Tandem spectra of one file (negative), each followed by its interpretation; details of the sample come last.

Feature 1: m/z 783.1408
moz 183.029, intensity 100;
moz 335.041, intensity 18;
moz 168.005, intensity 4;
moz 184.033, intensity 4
C36H31O20-; most likely C36H32O20 as [M-H]-. No structure assigned. Estimated probability 0.85. Collision energy 27.5.

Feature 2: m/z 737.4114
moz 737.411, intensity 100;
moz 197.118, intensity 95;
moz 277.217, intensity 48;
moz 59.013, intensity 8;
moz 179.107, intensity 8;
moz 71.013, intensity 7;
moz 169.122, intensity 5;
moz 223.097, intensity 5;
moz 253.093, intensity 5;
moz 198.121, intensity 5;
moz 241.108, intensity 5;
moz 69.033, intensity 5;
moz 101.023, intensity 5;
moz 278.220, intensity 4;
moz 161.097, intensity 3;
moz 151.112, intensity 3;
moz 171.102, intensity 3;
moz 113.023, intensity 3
C39H61O13-; most likely C39H62O13 as [M-H]-. No structure assigned. Estimated probability 0.77. Collision energy 27.5.

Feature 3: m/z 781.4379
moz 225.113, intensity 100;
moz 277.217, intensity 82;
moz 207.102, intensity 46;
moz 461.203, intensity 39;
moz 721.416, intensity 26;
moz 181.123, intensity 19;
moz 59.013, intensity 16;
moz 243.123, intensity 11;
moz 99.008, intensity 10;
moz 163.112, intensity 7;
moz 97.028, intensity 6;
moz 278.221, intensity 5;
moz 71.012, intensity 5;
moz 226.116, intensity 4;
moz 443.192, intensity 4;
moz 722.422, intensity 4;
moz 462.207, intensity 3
Ion formula probably C41H65O14-. Estimated probability 0.58. Collision energy 27.5.

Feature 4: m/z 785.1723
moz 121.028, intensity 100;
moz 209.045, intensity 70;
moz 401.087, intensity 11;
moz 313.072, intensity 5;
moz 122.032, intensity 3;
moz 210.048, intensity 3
Ion formula probably C40H33O17-. Collision energy 27.5.

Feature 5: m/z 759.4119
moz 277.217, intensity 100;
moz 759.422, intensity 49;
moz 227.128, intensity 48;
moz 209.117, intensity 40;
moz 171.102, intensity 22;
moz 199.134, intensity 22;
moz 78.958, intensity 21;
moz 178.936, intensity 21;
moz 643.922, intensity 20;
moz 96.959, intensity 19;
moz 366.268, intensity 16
Ranked ion formulas (unconfirmed): C46H55N4O6- 0.09. Collision energy 27.5.

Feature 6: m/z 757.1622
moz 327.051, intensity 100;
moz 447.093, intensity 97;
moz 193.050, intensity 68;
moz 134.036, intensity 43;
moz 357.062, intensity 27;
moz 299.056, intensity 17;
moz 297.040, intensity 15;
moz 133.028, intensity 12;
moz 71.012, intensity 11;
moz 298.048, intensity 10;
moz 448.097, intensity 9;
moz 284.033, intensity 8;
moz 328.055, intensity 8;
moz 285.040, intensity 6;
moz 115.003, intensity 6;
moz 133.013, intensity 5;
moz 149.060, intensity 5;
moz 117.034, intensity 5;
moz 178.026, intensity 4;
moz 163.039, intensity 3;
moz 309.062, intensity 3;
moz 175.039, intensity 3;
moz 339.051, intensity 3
C35H33O19-; most likely C35H34O19 as [M-H]-. No structure assigned. Estimated probability 0.86. Collision energy 27.5.

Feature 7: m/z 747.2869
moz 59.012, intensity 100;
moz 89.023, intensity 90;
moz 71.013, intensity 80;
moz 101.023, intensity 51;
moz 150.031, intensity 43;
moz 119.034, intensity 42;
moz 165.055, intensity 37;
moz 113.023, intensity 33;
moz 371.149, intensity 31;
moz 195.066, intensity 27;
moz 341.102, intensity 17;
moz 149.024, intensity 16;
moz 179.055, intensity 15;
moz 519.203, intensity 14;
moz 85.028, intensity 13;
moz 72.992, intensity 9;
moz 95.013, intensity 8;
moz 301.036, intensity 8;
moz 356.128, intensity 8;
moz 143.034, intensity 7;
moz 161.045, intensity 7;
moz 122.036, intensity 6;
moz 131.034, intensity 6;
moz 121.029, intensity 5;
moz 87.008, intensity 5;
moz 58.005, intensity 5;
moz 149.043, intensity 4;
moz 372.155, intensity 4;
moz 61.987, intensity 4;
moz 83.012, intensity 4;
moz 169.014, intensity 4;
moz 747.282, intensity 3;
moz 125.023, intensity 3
Fragments with one fitting formula: 150.031 C6H4N3O2-, 122.036 C5H4N3O-. Collision energy 27.5.

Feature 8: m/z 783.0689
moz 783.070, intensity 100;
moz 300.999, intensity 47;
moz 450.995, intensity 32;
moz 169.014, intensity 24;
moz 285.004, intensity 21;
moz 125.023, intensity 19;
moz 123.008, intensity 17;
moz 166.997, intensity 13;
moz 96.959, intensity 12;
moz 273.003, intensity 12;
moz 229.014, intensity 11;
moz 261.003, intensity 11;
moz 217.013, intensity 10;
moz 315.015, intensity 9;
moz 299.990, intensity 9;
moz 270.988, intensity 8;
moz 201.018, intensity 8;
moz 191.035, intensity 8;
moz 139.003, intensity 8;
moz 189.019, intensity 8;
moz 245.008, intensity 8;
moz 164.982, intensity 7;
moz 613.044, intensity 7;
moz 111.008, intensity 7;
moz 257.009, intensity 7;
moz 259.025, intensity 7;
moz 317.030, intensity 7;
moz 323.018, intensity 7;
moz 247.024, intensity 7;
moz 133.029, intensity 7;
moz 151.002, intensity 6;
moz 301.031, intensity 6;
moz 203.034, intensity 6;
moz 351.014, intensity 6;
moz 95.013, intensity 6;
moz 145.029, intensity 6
Main product ions: 317.030 C15H9O8-, 259.025 C13H7O6-, 191.035 C10H7O4-, 169.014 C7H5O5-, 133.029 C8H5O2-, 111.008 C5H3O3-. [M-H]- of C34H24O22; a weak lead is O=C(OC1C(O)OC(CO)C(O)C1OC(=O)c1cc(O)c(O)c(O)c1Oc1cc2c(=O)oc3c(O)c(O)cc4c(=O)oc(c1O)c2c34)c1cc(O)c(O)c(O)c1 or something close to it. Estimated probability 0.51. Collision energy 27.5.
